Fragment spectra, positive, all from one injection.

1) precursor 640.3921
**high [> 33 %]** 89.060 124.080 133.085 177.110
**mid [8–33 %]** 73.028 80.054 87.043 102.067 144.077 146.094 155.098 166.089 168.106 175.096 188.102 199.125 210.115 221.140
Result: Ion formula probably C30H58NO13+. Another ion of the same compound would help confirm this. (p = 0.51). Elutes at 5.2 min.
Peak formulas, by exact mass: m/z 175.096 C8H15O4+; m/z 133.085 C6H13O3+; m/z 89.060 C4H9O2+; m/z 87.043 C4H7O2+; m/z 73.028 C3H5O2+

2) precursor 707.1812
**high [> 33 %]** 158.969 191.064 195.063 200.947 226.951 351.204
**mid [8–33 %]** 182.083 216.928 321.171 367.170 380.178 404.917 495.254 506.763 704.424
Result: The ion is C30H36NaO18+. Another ion of the same compound would help confirm this. Elutes at 10.0 min.

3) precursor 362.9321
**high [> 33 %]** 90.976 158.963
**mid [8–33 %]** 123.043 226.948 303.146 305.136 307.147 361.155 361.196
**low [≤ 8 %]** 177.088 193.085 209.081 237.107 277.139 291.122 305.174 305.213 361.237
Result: Reads as inorganic or metal-containing ion. (p = 0.80). Elutes at 10.7 min.

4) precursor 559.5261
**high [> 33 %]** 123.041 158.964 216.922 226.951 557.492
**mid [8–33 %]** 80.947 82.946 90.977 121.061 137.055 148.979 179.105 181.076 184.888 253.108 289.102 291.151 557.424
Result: Reads as inorganic or metal-containing ion. A better scan would help confirm this. (p = 0.56). Elutes at 10.9 min.

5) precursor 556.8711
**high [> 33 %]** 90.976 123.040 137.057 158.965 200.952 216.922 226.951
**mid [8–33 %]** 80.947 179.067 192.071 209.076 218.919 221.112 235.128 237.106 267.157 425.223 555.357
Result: Reads as inorganic or metal-containing ion. (p = 0.80). Elutes at 10.9 min.

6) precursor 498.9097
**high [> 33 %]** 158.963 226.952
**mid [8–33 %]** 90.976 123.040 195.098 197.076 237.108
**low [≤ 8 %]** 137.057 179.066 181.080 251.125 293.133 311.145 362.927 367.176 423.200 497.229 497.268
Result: Likely salt cluster ion: C7H7O14Na8+. (p = 0.64). Elutes at 10.9 min.

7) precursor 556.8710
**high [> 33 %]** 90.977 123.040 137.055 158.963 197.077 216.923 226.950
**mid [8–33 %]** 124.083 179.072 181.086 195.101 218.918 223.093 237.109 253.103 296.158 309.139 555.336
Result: Reads as inorganic or metal-containing ion. A better scan would help confirm this. (p = 0.66). Elutes at 10.9 min.

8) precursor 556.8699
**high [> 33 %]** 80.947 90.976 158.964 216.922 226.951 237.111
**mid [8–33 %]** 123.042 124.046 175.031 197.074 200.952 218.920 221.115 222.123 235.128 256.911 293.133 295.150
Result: Reads as inorganic or metal-containing ion. A better scan would help confirm this. (p = 0.64). Elutes at 11.0 min.

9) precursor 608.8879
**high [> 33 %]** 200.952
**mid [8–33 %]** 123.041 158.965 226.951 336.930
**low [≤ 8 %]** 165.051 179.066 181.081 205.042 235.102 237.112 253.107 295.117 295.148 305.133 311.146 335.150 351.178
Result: Reads as inorganic or metal-containing ion. (p = 0.80). Elutes at 11.0 min.

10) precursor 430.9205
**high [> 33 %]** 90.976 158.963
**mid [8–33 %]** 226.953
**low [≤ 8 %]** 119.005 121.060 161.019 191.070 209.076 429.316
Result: Likely salt cluster ion: C6H6O12Na7+. (p = 0.84). Elutes at 11.1 min.

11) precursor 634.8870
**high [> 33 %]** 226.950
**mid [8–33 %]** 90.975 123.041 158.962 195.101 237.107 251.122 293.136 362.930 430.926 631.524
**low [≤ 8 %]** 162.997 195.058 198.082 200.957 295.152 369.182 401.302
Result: Reads as inorganic or metal-containing ion. A better scan would help confirm this. (p = 0.75). Elutes at 11.1 min.

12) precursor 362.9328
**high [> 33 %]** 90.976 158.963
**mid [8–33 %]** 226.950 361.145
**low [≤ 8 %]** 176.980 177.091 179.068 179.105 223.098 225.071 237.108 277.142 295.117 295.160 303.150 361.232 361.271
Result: Reads as inorganic or metal-containing ion. (p = 0.80). Elutes at 11.2 min.

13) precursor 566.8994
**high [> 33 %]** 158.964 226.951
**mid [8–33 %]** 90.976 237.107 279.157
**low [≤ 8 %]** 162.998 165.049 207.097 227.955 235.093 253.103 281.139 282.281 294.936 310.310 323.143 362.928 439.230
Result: Reads as inorganic or metal-containing ion. (p = 0.80). Elutes at 11.4 min.

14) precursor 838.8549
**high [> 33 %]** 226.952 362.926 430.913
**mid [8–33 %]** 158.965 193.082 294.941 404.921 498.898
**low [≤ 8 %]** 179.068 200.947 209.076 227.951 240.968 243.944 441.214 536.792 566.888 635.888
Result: Likely salt cluster ion: C12H8O20F6Na11+. (p = 0.89). Elutes at 11.4 min.

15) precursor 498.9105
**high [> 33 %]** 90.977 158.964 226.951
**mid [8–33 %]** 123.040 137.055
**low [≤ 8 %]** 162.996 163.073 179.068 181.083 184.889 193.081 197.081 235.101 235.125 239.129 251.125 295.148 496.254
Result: Reads as inorganic or metal-containing ion. (p = 0.80). Elutes at 11.4 min.

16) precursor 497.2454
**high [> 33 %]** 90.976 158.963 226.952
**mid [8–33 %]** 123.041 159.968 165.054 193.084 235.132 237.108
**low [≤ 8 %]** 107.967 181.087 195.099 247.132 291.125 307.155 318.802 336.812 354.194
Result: Likely magnesium adduct ion: MgC18H39N3O11+. (p = 0.54). Elutes at 11.5 min.

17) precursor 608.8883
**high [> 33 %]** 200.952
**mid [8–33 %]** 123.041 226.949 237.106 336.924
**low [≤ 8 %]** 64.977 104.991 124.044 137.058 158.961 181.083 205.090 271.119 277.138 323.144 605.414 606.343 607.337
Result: Reads as inorganic or metal-containing ion. A better scan would help confirm this. (p = 0.78). Elutes at 11.5 min.

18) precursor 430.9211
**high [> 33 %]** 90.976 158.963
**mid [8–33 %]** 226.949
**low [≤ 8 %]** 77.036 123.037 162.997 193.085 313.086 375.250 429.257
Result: Reads as inorganic or metal-containing ion. (p = 0.80). Elutes at 11.7 min.

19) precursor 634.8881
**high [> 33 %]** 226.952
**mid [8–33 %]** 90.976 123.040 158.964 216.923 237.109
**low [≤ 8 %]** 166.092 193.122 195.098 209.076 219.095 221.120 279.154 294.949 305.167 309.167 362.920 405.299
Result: Reads as inorganic or metal-containing ion. (p = 0.80). Elutes at 11.7 min.

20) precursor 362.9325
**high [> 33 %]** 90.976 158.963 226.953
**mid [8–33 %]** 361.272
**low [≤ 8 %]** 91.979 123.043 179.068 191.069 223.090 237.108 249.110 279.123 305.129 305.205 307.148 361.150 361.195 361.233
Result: Reads as inorganic or metal-containing ion. (p = 0.80). Elutes at 11.7 min.

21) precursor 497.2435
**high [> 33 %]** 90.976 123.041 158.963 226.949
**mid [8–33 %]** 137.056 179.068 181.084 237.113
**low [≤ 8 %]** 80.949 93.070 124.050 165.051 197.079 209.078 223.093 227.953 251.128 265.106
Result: Likely magnesium adduct ion: MgC18H39N3O11+. (p = 0.54). Elutes at 11.8 min.

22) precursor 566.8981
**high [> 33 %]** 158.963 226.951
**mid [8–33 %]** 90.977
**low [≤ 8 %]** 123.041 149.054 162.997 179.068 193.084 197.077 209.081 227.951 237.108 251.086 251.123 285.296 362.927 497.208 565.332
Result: Reads as inorganic or metal-containing ion. (p = 0.80). Elutes at 11.9 min.

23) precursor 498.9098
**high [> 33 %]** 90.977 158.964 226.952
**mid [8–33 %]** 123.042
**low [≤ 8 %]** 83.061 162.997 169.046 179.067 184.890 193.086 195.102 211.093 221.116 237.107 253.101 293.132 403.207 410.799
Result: Reads as inorganic or metal-containing ion. (p = 0.80). Elutes at 12.0 min.

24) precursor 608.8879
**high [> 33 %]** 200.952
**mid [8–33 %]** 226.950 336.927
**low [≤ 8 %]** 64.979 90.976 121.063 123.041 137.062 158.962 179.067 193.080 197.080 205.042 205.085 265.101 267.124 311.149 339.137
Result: Reads as inorganic or metal-containing ion. (p = 0.80). Elutes at 12.1 min.

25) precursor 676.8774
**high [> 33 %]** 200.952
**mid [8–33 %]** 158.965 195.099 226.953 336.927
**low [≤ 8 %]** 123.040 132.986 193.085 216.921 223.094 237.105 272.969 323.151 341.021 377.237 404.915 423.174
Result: Reads as inorganic or metal-containing ion. (p = 0.80). Elutes at 12.1 min.

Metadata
Organism: Homo sapiens
MS platform: maXis
Material: feces
Clinical group: Crohn's disease
Data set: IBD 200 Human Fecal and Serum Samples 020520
Keywords: human, fecal, IBD
Accession: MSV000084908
